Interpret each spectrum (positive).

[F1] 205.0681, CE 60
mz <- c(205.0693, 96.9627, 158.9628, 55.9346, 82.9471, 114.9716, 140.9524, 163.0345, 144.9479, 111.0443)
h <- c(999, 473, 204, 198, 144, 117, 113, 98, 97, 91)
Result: Best ion formula, uncertain: C6H14NaO6+. Some main peaks are unassigned, so the spectrum may be mixed. Retention time: 301 s.

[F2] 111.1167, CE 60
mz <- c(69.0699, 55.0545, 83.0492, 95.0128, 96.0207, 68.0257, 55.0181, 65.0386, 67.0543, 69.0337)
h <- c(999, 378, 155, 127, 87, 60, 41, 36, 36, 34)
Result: Ion C8H15+, likely [M+H-H2O]+ of C8H16O; structure open. A better scan would help confirm this. Estimated probability 0.73. Retention time: 343 s.

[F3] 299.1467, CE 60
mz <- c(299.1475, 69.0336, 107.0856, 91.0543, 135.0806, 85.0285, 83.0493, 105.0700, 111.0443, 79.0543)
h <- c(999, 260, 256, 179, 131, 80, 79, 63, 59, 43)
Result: Fragments with one fitting formula: 107.0856 C8H11+, 91.0543 C7H7+, 69.0336 C4H5O+. Retention time: 356 s.

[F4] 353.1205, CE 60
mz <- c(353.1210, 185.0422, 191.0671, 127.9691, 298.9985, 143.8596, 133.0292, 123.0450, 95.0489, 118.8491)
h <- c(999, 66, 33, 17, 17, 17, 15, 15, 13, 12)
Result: Fragments: 191.0671 C9H12NaO3+, 185.0422 C6H10NaO5+, 133.0292 C8H5O2+. Best ion formula, uncertain: C15H22NaO8+. Estimated probability 0.85. Retention time: 206 s.

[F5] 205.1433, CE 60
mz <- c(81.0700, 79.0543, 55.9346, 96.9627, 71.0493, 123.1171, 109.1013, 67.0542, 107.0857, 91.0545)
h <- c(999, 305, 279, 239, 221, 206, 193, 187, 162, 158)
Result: Main product ions: 123.1171 C9H15+, 81.0700 C6H9+, 79.0543 C6H7+, 71.0493 C4H7O+. Ion C10H21O4+, likely [M+H]+ of C10H20O4; structure open. Estimated probability 0.87. The spectrum may be mixed. Retention time: 257 s.

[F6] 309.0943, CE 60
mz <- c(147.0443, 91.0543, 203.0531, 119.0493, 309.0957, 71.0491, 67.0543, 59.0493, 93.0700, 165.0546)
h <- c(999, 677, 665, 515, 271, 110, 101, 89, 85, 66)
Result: Best ion formula, uncertain: C13H18NaO7+. This spectrum alone may not be enough to confirm it. Estimated probability 0.82. Retention time: 223 s.

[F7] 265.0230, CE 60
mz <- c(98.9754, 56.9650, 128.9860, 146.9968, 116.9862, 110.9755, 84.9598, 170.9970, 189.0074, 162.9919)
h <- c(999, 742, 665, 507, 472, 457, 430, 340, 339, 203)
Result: Reads as calcium adduct ion (CaC7H13O8+). Estimated probability 0.84. Retention time: 292 s.

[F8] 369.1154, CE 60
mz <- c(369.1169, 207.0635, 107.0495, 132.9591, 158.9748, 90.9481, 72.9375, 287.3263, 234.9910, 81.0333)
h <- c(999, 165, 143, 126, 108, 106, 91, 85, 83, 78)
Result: Fragments: 207.0635 C9H12NaO4+, 107.0495 C7H7O+. Best ion formula, uncertain: C15H22NaO9+. Retention time: 179 s.

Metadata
Source: Cormus domestica
MS platform: Thermo Q Exactive Orbitrap
Material: fruit
Time: T2 (ripening stage 2)
Extract: ethanol:water 4:1
Method: positive mode, data-dependent top5 MS2
This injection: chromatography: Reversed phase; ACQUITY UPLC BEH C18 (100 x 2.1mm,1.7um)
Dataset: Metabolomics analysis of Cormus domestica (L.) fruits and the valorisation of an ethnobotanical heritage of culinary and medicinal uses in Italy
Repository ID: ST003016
